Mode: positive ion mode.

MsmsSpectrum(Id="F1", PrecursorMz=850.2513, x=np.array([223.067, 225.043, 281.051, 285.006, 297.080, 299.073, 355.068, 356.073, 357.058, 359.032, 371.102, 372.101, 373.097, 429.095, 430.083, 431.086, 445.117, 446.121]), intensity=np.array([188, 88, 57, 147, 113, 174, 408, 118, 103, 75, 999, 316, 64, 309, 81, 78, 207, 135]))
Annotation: Likely siloxane background ion. This scan alone may not settle the call. Confidence 0.93. Eluted at 409 s.

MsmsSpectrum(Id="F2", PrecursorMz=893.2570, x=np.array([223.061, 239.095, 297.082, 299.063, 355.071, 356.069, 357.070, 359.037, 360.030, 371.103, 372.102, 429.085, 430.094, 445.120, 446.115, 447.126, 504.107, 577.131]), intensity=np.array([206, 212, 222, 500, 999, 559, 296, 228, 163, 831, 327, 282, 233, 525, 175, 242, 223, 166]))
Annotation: Likely siloxane background ion. This scan alone may not settle the call. Confidence 0.93. Eluted at 410 s.

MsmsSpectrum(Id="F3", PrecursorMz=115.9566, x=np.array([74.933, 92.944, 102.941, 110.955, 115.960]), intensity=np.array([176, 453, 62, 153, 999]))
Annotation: Likely inorganic or metal-containing ion. Confidence 0.80. Eluted at 418 s.

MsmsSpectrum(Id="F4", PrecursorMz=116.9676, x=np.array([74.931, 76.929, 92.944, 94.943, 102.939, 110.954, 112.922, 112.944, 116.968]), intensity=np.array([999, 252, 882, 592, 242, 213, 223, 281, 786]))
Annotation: Likely inorganic or metal-containing ion. Confidence 0.80. Eluted at 420 s.

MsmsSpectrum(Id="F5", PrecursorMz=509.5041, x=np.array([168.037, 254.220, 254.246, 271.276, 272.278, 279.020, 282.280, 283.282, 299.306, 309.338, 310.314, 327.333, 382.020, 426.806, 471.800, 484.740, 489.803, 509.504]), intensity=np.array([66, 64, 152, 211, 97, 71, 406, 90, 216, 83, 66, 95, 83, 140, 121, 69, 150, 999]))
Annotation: Ion formula C32H65N2O2+; adduct and structure open. This scan alone may not settle the call. Eluted at 422 s.

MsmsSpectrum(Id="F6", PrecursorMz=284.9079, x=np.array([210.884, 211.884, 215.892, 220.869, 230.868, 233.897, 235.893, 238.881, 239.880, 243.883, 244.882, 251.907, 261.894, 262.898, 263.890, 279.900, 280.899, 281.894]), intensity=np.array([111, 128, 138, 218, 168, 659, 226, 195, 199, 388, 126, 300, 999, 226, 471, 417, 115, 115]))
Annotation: Likely inorganic or metal-containing ion. Confidence 0.80. Eluted at 425 s.

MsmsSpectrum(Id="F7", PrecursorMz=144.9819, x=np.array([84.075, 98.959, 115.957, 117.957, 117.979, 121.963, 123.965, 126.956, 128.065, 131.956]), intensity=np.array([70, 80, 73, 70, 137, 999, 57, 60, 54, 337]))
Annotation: Likely inorganic or metal-containing ion. Confidence 0.80. Eluted at 426 s.

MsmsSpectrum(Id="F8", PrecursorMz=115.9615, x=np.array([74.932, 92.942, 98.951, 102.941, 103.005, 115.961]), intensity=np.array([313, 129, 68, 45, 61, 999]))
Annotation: Likely inorganic or metal-containing ion. Confidence 0.80. Eluted at 428 s.

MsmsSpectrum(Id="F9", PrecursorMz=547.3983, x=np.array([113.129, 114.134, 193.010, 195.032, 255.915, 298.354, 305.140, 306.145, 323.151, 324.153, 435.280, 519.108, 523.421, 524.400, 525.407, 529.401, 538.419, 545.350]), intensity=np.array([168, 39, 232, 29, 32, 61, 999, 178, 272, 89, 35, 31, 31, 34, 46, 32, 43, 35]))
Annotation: Tentatively Tris(2-ethylhexyl)trimellitate, CCCCC(CC)COC(=O)c1ccc(C(=O)OCC(CC)CCCC)c(C(=O)OCC(CC)CCCC)c1 or a related isomer (C33H54O6, [M+H]+). This scan alone may not settle the call. Confidence 0.52. Eluted at 429 s.
Structure candidates for C33H54O6 [M+H]+, most likely first: Tris(2-ethylhexyl)trimellitate, CCCCC(CC)COC(=O)c1ccc(C(=O)OCC(CC)CCCC)c(C(=O)OCC(CC)CCCC)c1 (41%); trioctyl benzene-1,2,4-tricarboxylate, CCCCCCCCOC(=O)c1ccc(C(=O)OCCCCCCCC)c(C(=O)OCCCCCCCC)c1 (19%); tris(2-methylheptyl) benzene-1,2,4-tricarboxylate, CCCCCC(C)COC(=O)c1ccc(C(=O)OCC(C)CCCCC)c(C(=O)OCC(C)CCCCC)c1 (6%); trioctan-2-yl benzene-1,2,4-tricarboxylate, CCCCCCC(C)OC(=O)c1ccc(C(=O)OC(C)CCCCCC)c(C(=O)OC(C)CCCCCC)c1 (3%); none of these (31%)
Peaks: m/z 305.140 C17H21O5+

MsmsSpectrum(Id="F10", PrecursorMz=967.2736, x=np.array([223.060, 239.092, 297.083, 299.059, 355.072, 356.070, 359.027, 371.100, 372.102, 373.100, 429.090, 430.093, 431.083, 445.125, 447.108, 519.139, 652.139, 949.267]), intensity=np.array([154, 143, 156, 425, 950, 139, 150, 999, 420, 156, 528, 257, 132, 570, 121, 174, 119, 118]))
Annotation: Likely siloxane background ion. This scan alone may not settle the call. Confidence 0.93. Eluted at 436 s.

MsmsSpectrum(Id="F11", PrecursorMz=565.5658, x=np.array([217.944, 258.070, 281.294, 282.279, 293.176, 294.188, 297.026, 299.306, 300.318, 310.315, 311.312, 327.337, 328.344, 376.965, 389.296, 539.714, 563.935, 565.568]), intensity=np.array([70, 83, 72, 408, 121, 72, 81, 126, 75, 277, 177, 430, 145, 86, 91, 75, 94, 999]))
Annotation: Best ion formula, uncertain: C36H73N2O2+. Eluted at 437 s.

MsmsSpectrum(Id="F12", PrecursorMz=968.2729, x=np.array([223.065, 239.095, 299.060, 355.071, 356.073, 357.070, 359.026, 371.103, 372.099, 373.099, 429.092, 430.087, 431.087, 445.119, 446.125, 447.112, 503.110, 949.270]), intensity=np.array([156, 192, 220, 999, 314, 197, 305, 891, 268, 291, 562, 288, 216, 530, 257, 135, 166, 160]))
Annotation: Likely siloxane background ion. Confidence 0.95. Eluted at 437 s.

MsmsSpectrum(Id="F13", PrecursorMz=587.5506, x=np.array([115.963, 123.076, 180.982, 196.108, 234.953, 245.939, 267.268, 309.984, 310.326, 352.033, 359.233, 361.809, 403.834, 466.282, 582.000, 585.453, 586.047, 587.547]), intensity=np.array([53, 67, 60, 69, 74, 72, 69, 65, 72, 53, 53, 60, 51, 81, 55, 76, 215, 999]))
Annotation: Ion formula C36H72N2NaO2+; adduct and structure open. Another ion of the same compound would help confirm this. Eluted at 440 s.

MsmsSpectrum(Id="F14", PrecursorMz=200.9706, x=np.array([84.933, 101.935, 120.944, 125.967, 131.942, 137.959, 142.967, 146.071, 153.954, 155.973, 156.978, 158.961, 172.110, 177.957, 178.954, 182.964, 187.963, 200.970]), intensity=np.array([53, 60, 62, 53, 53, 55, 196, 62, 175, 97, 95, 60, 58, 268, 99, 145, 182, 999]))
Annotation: Likely inorganic or metal-containing ion. This scan alone may not settle the call. Confidence 0.78. Eluted at 446 s.

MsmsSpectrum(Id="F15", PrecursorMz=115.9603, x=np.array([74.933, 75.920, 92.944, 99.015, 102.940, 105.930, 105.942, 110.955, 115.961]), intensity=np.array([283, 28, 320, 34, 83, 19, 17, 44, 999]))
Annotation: Likely inorganic or metal-containing ion. Confidence 0.80. Eluted at 447 s.

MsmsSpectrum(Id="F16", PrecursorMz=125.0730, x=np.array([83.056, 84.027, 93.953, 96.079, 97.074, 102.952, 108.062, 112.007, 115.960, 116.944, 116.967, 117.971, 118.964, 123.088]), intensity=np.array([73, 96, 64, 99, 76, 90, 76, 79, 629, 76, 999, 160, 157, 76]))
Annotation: Likely inorganic or metal-containing ion. This scan alone may not settle the call. Confidence 0.76. Eluted at 448 s.

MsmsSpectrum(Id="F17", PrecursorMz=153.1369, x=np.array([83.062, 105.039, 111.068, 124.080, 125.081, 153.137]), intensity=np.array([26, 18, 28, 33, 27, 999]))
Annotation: Best ion formula, uncertain: C9H17N2+. This scan alone may not settle the call. Eluted at 449 s.

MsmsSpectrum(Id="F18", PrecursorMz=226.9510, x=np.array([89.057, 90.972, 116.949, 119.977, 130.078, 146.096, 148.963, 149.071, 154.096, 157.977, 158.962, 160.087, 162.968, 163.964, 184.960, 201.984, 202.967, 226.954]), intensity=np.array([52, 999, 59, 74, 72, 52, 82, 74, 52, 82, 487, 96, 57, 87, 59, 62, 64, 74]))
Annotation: Likely salt cluster ion: C3H3O6Na4+. This scan alone may not settle the call. Confidence 0.95. Eluted at 450 s.

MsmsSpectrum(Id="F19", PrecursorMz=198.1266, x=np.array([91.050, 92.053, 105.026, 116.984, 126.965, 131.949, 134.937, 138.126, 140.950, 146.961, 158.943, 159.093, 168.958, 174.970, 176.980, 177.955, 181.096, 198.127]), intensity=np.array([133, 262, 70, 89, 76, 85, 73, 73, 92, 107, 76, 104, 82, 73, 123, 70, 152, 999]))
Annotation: Ion formula C14H16N+; adduct and structure open. This scan alone may not settle the call. Eluted at 451 s.

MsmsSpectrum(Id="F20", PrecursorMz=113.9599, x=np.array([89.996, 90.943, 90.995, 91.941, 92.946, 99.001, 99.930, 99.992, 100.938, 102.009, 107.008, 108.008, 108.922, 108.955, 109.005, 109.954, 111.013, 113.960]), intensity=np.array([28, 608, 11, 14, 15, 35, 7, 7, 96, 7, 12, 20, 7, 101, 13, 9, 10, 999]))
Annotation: Likely inorganic or metal-containing ion. Confidence 0.80. Eluted at 452 s.

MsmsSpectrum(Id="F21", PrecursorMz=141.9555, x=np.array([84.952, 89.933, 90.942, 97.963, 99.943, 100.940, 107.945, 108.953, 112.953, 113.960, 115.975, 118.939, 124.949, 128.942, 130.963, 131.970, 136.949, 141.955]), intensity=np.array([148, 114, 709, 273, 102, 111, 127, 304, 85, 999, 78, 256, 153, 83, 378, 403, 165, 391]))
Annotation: Likely inorganic or metal-containing ion. Confidence 0.80. Eluted at 453 s.

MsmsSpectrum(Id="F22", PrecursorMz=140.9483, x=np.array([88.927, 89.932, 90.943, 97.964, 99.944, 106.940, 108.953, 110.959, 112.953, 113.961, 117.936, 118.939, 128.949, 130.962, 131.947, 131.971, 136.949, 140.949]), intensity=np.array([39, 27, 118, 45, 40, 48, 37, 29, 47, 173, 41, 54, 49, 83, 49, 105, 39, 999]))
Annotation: Likely inorganic or metal-containing ion. This scan alone may not settle the call. Confidence 0.78. Eluted at 457 s.

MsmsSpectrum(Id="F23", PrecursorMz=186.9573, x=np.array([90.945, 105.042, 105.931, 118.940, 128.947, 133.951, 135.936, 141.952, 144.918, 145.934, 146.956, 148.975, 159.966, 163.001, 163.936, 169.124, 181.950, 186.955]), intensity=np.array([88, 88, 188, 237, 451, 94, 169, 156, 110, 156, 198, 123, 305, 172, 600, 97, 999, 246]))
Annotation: Likely inorganic or metal-containing ion. Confidence 0.80. Eluted at 458 s.

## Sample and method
Species: Homo sapiens
Acquired on: maXis
Clinical group: healthy
Material: urine
Data set: DrugMetabolism
